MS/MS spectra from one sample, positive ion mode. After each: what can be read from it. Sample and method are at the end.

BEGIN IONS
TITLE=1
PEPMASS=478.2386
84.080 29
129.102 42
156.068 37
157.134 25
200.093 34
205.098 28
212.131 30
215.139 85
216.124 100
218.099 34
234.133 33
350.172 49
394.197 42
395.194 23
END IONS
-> Low-mass fragments fit 157.134 C8H17N2O+, 129.102 C6H13N2O+. Eluted at 85 s.

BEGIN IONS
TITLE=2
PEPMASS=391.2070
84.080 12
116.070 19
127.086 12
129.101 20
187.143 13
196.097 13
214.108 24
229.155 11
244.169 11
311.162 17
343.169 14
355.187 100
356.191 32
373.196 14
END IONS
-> Ion formula probably C17H31N2O8+. This scan alone may not settle the call. Confidence 0.74. Eluted at 90 s.
Annotated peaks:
m/z 84.080 C5H10N+
m/z 116.070 C5H10NO2+
m/z 127.086 C6H11N2O+
m/z 196.097 C10H14NO3+
m/z 214.108 C10H16NO4+
m/z 229.155 C11H21N2O3+
m/z 355.187 C17H27N2O6+ loss of 2 H2O
m/z 373.196 C17H29N2O7+ loss of H2O

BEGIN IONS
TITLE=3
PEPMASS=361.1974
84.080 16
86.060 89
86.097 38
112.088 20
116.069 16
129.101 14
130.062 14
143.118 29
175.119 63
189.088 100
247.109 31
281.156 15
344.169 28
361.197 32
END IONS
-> Low-mass fragments fit 143.118 C7H15N2O+, 86.097 C5H12N+, 86.060 C4H8NO+, 84.080 C5H10N+. Often a marker: 86.097 (leucine or isoleucine immonium), 84.080 (lysine or pipecolate immonium); isomers are possible. Eluted at 92 s.

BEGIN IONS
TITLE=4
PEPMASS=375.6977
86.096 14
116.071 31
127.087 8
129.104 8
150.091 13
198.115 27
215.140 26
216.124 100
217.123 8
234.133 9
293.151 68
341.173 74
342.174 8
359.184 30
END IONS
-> Low-mass fragments fit 150.091 C9H12NO+, 116.071 C5H10NO2+, 86.096 C5H12N+. Eluted at 104 s.

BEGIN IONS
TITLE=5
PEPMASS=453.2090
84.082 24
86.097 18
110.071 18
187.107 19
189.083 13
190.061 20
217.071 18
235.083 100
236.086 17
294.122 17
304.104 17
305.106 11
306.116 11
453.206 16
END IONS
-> Low-mass fragments fit 110.071 C5H8N3+. Often a marker: 110.071 (histidine immonium); isomers are possible. Eluted at 107 s.

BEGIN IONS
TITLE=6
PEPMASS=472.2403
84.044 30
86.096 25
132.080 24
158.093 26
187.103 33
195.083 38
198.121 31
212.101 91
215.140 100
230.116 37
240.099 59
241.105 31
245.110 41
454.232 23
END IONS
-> Low-mass fragments fit 86.096 C5H12N+, 84.044 C4H6NO+. Often a marker: 86.096 (leucine or isoleucine immonium), 84.044 (glutamate or glutamine fragment); isomers are possible. Eluted at 111 s.

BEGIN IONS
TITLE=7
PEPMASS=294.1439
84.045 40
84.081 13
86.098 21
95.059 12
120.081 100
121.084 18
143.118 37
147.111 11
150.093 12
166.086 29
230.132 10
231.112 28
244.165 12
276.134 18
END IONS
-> C14H20N3O4+; most likely C14H19N3O4 as [M+H]+. No structure assigned. This scan alone may not settle the call. Confidence 0.80. Eluted at 114 s.
Possible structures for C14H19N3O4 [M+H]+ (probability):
Gln-Phe, NC(=O)CCC(N)C(=O)NC(Cc1ccccc1)C(=O)O: 0.18
NC(=O)C(Cc1ccccc1)NC(=O)CCC(N)C(=O)O: 0.06
not listed: 0.76
Annotated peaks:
m/z 84.045 C4H6NO+
m/z 84.081 C5H10N+
m/z 120.081 C8H10N+
m/z 143.118 C7H15N2O+
m/z 166.086 C9H12NO2+
m/z 276.134 C14H18N3O3+ loss of H2O

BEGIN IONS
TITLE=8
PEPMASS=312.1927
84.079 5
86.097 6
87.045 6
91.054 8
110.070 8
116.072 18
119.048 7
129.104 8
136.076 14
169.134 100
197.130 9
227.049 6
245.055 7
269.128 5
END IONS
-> Low-mass fragments fit 169.134 C9H17N2O+, 136.076 C8H10NO+, 91.054 C7H7+, 86.097 C5H12N+. Eluted at 123 s.

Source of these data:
Source: Clostridium cadaveris
Instrument: maXis
Extract: methanol
Material: bacterial culture
Medium: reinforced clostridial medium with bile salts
Strain: Clostridium cadaveris CC88A
Method: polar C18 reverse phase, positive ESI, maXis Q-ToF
Time: 72 h anaerobic incubation
Study: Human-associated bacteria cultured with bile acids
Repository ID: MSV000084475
